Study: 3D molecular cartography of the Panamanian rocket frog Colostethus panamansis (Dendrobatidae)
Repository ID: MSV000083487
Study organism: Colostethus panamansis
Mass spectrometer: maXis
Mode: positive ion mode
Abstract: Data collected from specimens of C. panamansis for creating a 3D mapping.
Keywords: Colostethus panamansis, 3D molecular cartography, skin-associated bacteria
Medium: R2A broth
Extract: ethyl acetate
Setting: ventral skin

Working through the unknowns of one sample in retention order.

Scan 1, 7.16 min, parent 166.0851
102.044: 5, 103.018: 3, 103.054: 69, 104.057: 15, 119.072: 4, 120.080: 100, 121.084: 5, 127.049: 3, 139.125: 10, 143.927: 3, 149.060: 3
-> Tentatively Phenylalanine, NC(Cc1ccccc1)C(=O)O (C9H11NO2, [M+H]+). Class: Carboxylic acids and derivatives. (p = 0.61).
Candidates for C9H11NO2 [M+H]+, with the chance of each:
  0.61 Phenylalanine, NC(Cc1ccccc1)C(=O)O
  0.39 not listed
Fragment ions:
  120.080 C8H10N+ loss of CH2O2
  103.054 C8H7+ loss of CH5NO2

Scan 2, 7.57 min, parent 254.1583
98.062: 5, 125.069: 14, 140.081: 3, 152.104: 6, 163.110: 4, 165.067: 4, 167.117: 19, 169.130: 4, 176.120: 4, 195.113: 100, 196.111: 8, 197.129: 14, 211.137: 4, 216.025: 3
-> [M+H]+ of C11H19N5O2; a weak lead is Verpacamide A, NC(N)=NCCCC1NC(=O)C2CCCN2C1=O or something close to it. This scan alone may not settle the call. (p = 0.57).
Candidates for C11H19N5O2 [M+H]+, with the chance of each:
  0.57 Verpacamide A, NC(N)=NCCCC1NC(=O)C2CCCN2C1=O
  0.43 not listed
Fragment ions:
  197.129 C10H17N2O2+ loss of CH3N3
  195.113 C10H15N2O2+ loss of CH5N3
  176.120 C10H14N3+ loss of CH6N2O2
  167.117 C9H15N2O+ loss of C2H5N3O

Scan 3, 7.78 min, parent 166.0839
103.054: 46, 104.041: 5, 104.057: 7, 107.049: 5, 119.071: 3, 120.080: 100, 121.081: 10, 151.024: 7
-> Tentatively Phenylalanine, NC(Cc1ccccc1)C(=O)O (C9H11NO2, [M+H]+). Class: Carboxylic acids and derivatives. (p = 0.61).
Candidates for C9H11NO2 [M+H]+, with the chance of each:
  0.61 Phenylalanine, NC(Cc1ccccc1)C(=O)O
  0.39 not listed
Fragment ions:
  120.080 C8H10N+ loss of CH2O2
  107.049 C7H7O+ loss of C2H5NO
  103.054 C8H7+ loss of CH5NO2

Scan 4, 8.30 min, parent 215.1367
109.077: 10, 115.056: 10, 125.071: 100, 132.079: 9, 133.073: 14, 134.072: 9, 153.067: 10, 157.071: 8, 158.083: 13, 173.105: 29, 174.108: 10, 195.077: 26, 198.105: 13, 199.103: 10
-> Formula candidates: C10H19N2O3+ 0.09.

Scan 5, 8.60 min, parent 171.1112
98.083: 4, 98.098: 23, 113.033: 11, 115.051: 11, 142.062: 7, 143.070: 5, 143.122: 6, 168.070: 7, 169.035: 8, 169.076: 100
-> Tentative composition C8H15N2O2+. Some main peaks are unassigned, so the spectrum may be mixed.

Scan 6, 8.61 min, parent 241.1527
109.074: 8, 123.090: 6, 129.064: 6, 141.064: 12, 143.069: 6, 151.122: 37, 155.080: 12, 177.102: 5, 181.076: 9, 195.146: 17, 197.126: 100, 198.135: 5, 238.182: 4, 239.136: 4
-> Tentative composition C12H21N2O3+. This scan alone may not settle the call. Some main peaks are unassigned, so the spectrum may be mixed.

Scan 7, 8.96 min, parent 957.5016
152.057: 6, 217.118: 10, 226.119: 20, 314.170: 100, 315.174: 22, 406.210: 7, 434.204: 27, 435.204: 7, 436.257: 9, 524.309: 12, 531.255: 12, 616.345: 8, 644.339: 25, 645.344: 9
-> Ion C45H69N10O13+, likely [M+H]+ of C45H68N10O13; structure open. (p = 0.74).
Fragment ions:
  226.119 C10H16N3O3+

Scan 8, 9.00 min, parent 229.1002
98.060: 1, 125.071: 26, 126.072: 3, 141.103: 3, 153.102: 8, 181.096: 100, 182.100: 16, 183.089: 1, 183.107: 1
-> [M+H]+ of C10H16N2O2S; a weak lead is cyclo(methionylpropyl), CSCCC1NC(=O)C2CCCN2C1=O or something close to it. (p = 0.60).
Candidates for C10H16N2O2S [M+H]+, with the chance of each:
  0.60 cyclo(methionylpropyl), CSCCC1NC(=O)C2CCCN2C1=O
  0.40 not listed
Fragment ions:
  181.096 C9H13N2O2+ loss of CH4S
  153.102 C8H13N2O+ loss of C2H4OS
  125.071 C6H9N2O+

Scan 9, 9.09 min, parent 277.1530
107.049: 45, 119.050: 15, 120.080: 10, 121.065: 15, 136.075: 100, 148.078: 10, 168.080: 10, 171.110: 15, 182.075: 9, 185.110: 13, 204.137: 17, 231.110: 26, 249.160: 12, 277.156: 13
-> Likely Cyclo(Tyr-Leu), CC(C)CC1NC(=O)C(Cc2ccc(O)cc2)NC1=O or a close isomer (C15H20N2O3, [M+H]+). Class: Carboxylic acids and derivatives. (p = 0.71).
Candidates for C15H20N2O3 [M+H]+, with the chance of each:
  0.28 Cyclo(Tyr-Leu), CC(C)CC1NC(=O)C(Cc2ccc(O)cc2)NC1=O
  0.16 CCC(C)C1NC(=O)C(Cc2ccc(O)cc2)NC1=O
  0.56 not listed
Fragment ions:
  277.156 precursor
  249.160 C14H21N2O2+ loss of CO
  204.137 C13H18NO+ loss of C2H3NO2
  168.080 C12H10N+
  136.075 C8H10NO+
  121.065 C8H9O+
  120.080 C8H10N+
  119.050 C8H7O+
  107.049 C7H7O+

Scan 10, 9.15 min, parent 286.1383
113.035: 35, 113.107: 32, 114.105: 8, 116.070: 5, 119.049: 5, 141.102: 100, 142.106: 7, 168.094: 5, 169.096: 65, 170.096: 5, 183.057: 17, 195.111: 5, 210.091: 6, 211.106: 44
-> Neutral losses: C2H5NO2 to 211.106. Low-mass fragments fit 113.107 C6H13N2+.

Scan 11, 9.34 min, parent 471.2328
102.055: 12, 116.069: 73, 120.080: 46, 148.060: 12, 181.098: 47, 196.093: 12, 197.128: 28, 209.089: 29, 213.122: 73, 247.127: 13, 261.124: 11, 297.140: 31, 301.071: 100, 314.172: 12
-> Low-mass fragments fit 116.069 C5H10NO2+, 102.055 C4H8NO2+.

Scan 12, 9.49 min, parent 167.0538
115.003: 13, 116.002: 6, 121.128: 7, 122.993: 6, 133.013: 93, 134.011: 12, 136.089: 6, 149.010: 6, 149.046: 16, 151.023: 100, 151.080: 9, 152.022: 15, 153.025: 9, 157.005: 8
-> Ion C5H11O6+, likely [M+H]+ of C5H10O6; structure open. This scan alone may not settle the call. (p = 0.74).
Fragment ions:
  151.023 C4H7O6+ loss of CH4
  149.046 C5H9O5+ loss of H2O
  133.013 C4H5O5+ loss of CH6O
  122.993 C2H3O6+ loss of C3H8
  115.003 C4H3O4+ loss of CH8O2

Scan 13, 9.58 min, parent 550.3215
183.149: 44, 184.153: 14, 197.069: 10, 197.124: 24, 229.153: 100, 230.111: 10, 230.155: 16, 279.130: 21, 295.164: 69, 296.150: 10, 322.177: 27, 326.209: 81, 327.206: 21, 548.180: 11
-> Ion C27H44N5O7+, likely [M+H]+ of C27H43N5O7; structure open. This scan alone may not settle the call. (p = 0.81).
Fragment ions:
  322.177 C16H24N3O4+
  279.130 C9H19N4O6+
  229.153 C11H21N2O3+
  197.124 C5H17N4O4+
  183.149 C10H19N2O+

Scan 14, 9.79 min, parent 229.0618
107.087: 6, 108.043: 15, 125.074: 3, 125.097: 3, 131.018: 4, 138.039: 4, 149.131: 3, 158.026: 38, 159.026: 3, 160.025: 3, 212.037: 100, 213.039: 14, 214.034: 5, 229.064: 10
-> Ion C9H13N2O3S+, likely [M+H]+ of C9H12N2O3S; structure open. (p = 0.89).
Fragment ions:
  229.064 precursor
  212.037 C9H10NO3S+ loss of NH3
  158.026 C6H8NO2S+ loss of C3H5NO
  138.039 C7H8NS+ loss of C2H5NO3
  108.043 C6H6NO+
  107.087 C8H11+

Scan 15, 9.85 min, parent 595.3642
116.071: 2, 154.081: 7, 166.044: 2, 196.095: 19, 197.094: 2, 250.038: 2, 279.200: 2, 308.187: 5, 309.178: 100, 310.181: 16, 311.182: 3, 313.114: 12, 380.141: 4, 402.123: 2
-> Tentative composition C28H52N4NaO8+. (p = 0.61).
Fragment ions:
  154.081 C3H12N3O4+

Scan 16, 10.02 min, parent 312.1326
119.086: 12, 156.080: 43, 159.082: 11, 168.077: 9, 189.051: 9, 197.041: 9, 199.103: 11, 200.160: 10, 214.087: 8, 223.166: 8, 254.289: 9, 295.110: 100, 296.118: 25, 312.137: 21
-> Tentative composition C17H18N3O3+. This scan alone may not settle the call. (p = 0.78).
Fragment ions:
  312.137 precursor
  295.110 C17H15N2O3+ loss of NH3
  214.087 C13H12NO2+ loss of C4H6N2O
  168.077 C7H10N3O2+
  159.082 C11H11O+
  156.080 C11H10N+
  119.086 C9H11+

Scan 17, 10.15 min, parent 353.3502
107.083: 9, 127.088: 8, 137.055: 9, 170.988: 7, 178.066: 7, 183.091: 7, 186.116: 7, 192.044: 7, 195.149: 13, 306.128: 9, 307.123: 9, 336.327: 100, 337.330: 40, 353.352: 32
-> Likely the lipid FA 18:1 amide of putrescine (C22H44N2O, [M+H]+). (p = 0.75).
Fragment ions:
  353.352 precursor
  336.327 C22H42NO+ loss of NH3
  127.088 C6H11N2O+

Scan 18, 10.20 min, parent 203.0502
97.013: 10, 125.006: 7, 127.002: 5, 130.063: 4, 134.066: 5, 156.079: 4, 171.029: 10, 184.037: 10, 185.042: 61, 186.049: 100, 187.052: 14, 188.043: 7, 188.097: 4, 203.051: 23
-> Tentatively Diphenylsulfoxide, [O-][S+](c1ccccc1)c1ccccc1 (C12H10OS, [M+H]+). This scan alone may not settle the call. (p = 0.53).
Candidates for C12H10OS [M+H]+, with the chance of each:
  0.53 Diphenylsulfoxide, [O-][S+](c1ccccc1)c1ccccc1
  0.47 not listed
Fragment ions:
  203.051 precursor
  185.042 C12H9S+ loss of H2O
  125.006 C6H5OS+ loss of C6H6

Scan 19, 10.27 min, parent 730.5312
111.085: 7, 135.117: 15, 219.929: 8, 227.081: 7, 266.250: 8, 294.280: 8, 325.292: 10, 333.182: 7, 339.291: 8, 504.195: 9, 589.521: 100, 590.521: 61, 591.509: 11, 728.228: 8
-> Tentative composition C40H77NO8P+. (p = 0.67).
Fragment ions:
  591.509 C34H72O5P+
  589.521 C38H69O4+
  339.291 C21H39O3+
  325.292 C24H37+
  294.280 C19H36NO+
  266.250 C17H32NO+
  227.081 C11H16O3P+
  135.117 C10H15+

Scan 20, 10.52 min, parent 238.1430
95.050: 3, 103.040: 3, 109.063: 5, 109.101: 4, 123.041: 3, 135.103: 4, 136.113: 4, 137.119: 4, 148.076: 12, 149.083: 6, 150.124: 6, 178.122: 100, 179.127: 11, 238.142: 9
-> Ion C13H20NO3+, likely [M+H]+ of C13H19NO3; structure open. (p = 0.82).
Fragment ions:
  238.142 precursor
  178.122 C11H16NO+ loss of C2H4O2
  148.076 C9H10NO+ loss of C4H10O2
  136.113 C9H14N+
  109.101 C8H13+

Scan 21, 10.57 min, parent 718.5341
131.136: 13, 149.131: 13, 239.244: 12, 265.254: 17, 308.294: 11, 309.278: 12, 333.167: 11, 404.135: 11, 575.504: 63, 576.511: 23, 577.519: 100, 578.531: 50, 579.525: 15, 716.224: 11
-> Ion C39H77NO8P+, likely [M+H]+ of C39H76NO8P; structure open. Class: Glycerophospholipids. (p = 0.75).
Fragment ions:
  578.531 C33H73NO4P+
  577.519 C37H69O4+
  576.511 C33H71NO4P+
  575.504 C37H67O4+
  309.278 C20H37O2+
  308.294 C20H38NO+
  265.254 C18H33O+
  149.131 C11H17+

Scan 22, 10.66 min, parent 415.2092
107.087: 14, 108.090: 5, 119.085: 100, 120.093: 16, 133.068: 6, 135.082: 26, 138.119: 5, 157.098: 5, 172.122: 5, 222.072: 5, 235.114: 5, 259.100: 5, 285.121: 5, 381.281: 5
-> Tentative composition C24H31O6+. (p = 0.59).
Candidates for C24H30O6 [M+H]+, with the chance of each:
  0.10 Dimethyldibenzylidene sorbitol, Cc1ccc(C2OC3COC(c4ccc(C)c(C)c4)OC3C(C(O)CO)O2)cc1C
  0.05 CCc1ccc(C2OC3COC(c4ccc(CC)cc4)OC3C(C(O)CO)O2)cc1
  0.85 not listed
Fragment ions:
  235.114 C17H15O+
  135.082 C9H11O+
  119.085 C9H11+

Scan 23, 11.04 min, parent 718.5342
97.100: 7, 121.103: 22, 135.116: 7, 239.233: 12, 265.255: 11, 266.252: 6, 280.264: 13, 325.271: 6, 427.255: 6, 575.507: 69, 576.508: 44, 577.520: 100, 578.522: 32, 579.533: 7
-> Ion C39H77NO8P+, likely [M+H]+ of C39H76NO8P; structure open. Class: Glycerophospholipids. (p = 0.82).
Fragment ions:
  577.520 C37H69O4+
  576.508 C33H71NO4P+
  575.507 C37H67O4+
  325.271 C20H37O3+
  280.264 C18H34NO+
  265.255 C18H33O+
  135.116 C10H15+
  121.103 C9H13+
  97.100 C7H13+

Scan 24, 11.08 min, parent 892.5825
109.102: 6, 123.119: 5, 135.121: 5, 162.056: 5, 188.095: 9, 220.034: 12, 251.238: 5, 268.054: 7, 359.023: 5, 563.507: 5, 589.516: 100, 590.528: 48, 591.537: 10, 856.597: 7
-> Tentative composition C46H87NO13P+. This scan alone may not settle the call. (p = 0.67).
Fragment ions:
  591.537 C38H71O4+
  590.528 C34H73NO4P+
  563.507 C36H67O4+
  251.238 C17H31O+
  162.056 C9H8NO2+
  109.102 C8H13+

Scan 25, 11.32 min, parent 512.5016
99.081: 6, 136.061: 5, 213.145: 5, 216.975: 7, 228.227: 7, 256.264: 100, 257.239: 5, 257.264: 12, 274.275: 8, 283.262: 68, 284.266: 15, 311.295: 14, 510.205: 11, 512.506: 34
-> Composition C32H66NO3+; not identified further. This scan alone may not settle the call. (p = 0.93).
Fragment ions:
  512.506 precursor
  311.295 C20H39O2+
  283.262 C18H35O2+
  274.275 C16H36NO2+
  256.264 C16H34NO+
  99.081 C6H11O+

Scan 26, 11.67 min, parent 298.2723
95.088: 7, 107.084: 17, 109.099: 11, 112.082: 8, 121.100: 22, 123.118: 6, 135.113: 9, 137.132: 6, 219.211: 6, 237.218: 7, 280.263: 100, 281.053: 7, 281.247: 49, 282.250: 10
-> Ion C18H36NO2+, likely [M+H]+ of C18H35NO2; structure open. (p = 0.82).
Fragment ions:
  281.247 C18H33O2+ loss of NH3
  280.263 C18H34NO+ loss of H2O
  219.211 C16H27+ loss of C2H9NO2
  137.132 C10H17+
  123.118 C9H15+
  121.100 C9H13+
  109.099 C8H13+
  107.084 C8H11+

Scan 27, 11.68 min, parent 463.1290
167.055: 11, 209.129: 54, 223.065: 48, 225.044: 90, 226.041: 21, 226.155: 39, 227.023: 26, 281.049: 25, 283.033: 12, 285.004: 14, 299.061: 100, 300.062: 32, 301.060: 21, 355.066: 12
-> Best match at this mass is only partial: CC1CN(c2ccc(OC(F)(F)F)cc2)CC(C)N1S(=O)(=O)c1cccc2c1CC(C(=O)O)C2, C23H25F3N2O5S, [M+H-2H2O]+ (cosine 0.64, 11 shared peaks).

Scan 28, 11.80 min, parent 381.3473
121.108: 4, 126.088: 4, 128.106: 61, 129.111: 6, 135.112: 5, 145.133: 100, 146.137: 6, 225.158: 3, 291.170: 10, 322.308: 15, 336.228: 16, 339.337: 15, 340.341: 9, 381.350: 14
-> Tentative composition C23H45N2O2+. (p = 0.61).
Fragment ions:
  381.350 precursor
  339.337 C21H43N2O+ loss of C2H2O
  322.308 C21H40NO+ loss of C2H5NO
  145.133 C7H17N2O+
  135.112 C5H15N2O2+
  128.106 C7H14NO+

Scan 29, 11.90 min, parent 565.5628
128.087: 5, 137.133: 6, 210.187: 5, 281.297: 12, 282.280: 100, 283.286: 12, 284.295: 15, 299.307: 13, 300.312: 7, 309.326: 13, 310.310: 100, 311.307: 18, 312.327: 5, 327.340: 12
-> [M+H]+ of C36H72N2O2; a weak lead is N-[2-(hexadecanoylamino)ethyl]octadecanamide, CCCCCCCCCCCCCCCCCC(=O)NCCNC(=O)CCCCCCCCCCCCCCC or something close to it. Class: Fatty Acyls. (p = 0.52).
Candidates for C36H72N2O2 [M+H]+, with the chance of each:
  0.48 N-[2-(hexadecanoylamino)ethyl]octadecanamide, CCCCCCCCCCCCCCCCCC(=O)NCCNC(=O)CCCCCCCCCCCCCCC
  0.52 not listed
Fragment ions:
  327.340 C20H43N2O+
  312.327 C20H42NO+
  311.307 C19H39N2O+
  310.310 C20H40NO+
  309.326 C20H41N2+
  299.307 C18H39N2O+
  284.295 C18H38NO+
  282.280 C18H36NO+
  281.297 C18H37N2+
  210.187 C13H24NO+
  137.133 C10H17+
